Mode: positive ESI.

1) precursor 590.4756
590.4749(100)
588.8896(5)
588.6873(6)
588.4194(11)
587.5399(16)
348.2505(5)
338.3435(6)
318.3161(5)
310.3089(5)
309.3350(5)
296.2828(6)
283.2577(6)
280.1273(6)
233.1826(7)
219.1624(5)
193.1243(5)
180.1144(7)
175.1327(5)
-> Tentative composition C36H64NO5+. This scan alone may not settle the call. Elutes at 586 s.

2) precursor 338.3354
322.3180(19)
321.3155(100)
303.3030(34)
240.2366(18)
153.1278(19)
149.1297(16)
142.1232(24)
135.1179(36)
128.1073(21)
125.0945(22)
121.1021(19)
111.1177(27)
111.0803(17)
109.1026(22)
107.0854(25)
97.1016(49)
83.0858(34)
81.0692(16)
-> Low-mass fragments fit 128.1073 C7H14NO+, 107.0854 C8H11+, 97.1016 C7H13+, 83.0858 C6H11+, 81.0692 C6H9+. No formula scored well. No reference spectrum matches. Elutes at 568 s.

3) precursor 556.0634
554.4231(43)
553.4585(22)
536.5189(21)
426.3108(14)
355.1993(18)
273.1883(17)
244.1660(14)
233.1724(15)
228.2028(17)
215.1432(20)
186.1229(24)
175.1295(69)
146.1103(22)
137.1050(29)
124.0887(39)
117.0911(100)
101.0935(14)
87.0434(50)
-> Low-mass fragments fit 117.0911 C6H13O2+, 87.0434 C4H7O2+. No formula scored well. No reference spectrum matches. Elutes at 543 s.

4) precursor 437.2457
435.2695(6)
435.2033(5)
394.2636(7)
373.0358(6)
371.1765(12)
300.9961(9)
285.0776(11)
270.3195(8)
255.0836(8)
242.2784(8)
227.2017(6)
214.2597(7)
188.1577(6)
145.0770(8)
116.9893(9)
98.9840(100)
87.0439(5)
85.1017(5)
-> Low-mass fragments fit 87.0439 C4H7O2+, 85.1017 C6H13+. Tentative formulas, best first: C24H38O5P+, score 0.08. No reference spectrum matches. Elutes at 630 s.

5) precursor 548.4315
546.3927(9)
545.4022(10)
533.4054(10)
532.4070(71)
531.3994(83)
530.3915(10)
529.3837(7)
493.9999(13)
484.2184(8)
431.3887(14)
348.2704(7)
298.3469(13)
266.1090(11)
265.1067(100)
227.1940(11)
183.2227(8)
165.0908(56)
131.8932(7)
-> Ion formula C33H58NO5+; adduct and structure open. This ion alone may not settle the call. Elutes at 555 s.

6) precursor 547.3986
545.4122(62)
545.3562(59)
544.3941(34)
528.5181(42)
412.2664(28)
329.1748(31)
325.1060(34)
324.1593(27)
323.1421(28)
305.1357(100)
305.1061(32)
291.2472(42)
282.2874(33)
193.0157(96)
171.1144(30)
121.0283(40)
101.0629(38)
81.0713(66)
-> Ion C33H55O6+, likely [M+H]+ of C33H54O6; structure open. Much of the strong signal is not assigned to this ion. Elutes at 594 s.

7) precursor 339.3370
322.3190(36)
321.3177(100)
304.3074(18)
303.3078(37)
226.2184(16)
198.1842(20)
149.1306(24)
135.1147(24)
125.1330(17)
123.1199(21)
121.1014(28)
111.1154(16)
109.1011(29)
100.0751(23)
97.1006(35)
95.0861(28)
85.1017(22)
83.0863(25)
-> Tentative composition C21H43N2O+. Elutes at 558 s.

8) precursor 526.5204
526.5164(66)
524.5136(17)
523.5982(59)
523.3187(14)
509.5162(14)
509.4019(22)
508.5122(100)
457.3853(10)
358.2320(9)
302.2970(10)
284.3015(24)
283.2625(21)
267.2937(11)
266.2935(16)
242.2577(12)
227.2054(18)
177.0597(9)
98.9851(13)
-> Tentative composition C33H68NO3+. Elutes at 585 s.

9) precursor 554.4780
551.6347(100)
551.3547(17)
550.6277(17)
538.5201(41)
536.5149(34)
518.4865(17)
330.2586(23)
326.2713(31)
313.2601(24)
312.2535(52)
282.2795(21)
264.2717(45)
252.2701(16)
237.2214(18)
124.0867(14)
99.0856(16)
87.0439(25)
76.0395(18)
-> Tentative composition C33H64NO5+. Much of the strong signal is not assigned to this ion. Elutes at 572 s.

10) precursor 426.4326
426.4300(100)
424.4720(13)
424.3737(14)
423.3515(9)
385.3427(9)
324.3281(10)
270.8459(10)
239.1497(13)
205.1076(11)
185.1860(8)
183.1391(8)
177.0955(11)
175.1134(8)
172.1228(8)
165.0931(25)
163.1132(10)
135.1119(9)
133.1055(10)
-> Tentative composition C27H56NO2+. This scan alone may not settle the call. Elutes at 570 s.

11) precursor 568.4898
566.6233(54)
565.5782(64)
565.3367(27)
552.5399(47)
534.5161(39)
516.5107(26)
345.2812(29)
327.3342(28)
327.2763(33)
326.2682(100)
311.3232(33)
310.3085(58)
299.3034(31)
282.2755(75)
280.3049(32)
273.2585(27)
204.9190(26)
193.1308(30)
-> Tentative composition C34H66NO5+. This scan alone may not settle the call. Much of the strong signal is not assigned to this ion. Elutes at 585 s.

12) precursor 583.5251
581.6121(8)
581.4056(10)
558.0068(8)
542.3069(8)
529.4882(8)
522.4286(9)
511.4974(12)
300.2956(9)
283.2632(100) C18H35O2+
265.2893(11) C19H37+
265.2557(31)
265.2291(9)
255.2286(12)
252.2664(14)
247.2560(8)
157.1189(10)
137.1353(7)
121.1035(7)
-> Tentative composition C36H71O5+. This scan alone may not settle the call. Elutes at 577 s.
Candidates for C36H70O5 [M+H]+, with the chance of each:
12-(12-hydroxyoctadecanoyloxy)octadecanoic acid, CCCCCCC(O)CCCCCCCCCCC(=O)OC(CCCCCC)CCCCCCCCCCC(=O)O: 0.16
12-(7-hydroxyoctadecanoyloxy)octadecanoic acid, CCCCCCCCCCCC(O)CCCCCC(=O)OC(CCCCCC)CCCCCCCCCCC(=O)O: 0.05
not listed: 0.79

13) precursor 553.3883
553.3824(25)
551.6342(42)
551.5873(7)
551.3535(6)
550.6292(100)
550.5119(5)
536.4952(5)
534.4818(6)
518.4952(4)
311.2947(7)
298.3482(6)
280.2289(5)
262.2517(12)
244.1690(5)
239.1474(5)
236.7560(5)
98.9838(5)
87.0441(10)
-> Ion formula C33H54NaO5+; adduct and structure open. This ion alone may not settle the call. Much of the strong signal is not assigned to this ion. Elutes at 554 s.

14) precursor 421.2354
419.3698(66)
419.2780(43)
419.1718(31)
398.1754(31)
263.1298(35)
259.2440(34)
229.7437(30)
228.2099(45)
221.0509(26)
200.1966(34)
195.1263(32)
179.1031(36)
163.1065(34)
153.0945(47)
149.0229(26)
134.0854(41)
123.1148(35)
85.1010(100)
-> Low-mass fragments fit 163.1065 C6H15N2O3+, 85.1010 C6H13+. No formula scored well. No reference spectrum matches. Elutes at 581 s.

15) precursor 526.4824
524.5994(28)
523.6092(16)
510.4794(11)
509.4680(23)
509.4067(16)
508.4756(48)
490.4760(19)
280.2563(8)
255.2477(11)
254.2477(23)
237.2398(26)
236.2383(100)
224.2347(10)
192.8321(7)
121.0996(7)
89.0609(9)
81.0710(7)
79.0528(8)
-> Ion formula C32H64NO4+; adduct and structure open. This scan alone may not settle the call. Elutes at 541 s.

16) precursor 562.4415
562.4407(55) C32H61NNaO5+ precursor
560.3853(24)
559.3853(49)
547.3254(11)
413.2432(11)
387.2910(9)
311.3123(23)
310.3113(100) C20H40NO+
309.3262(25)
300.3091(10)
299.3053(23)
282.2784(96) C18H36NO+
281.2935(24)
280.2706(9)
216.1808(10)
165.0770(11) C9H11NO2+•
91.0560(11)
87.0429(16) C4H7O2+
-> Tentative composition C32H61NNaO5+. This ion alone may not settle the call. Elutes at 562 s.

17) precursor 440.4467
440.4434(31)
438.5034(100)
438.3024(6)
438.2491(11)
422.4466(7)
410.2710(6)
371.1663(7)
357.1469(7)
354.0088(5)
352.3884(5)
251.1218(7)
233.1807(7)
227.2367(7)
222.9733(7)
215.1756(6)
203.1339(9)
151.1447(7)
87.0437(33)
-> Low-mass fragments fit 87.0437 C4H7O2+. No formula scored well. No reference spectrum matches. Elutes at 590 s.

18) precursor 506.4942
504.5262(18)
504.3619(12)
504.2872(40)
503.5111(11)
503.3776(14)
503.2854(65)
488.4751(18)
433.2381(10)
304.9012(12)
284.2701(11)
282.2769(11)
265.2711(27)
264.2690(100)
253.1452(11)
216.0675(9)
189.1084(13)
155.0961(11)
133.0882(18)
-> Tentative composition C33H64NO2+. Much of the strong signal is not assigned to this ion. Elutes at 573 s.

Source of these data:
Sample origin: Homo sapiens
MS platform: maXis
Study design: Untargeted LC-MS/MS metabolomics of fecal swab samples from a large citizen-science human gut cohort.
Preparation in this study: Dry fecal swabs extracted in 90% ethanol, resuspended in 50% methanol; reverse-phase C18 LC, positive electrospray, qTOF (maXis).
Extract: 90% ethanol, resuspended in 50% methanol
Material: feces
Dataset: AmericanGut3K dataset
Keywords: Fecal
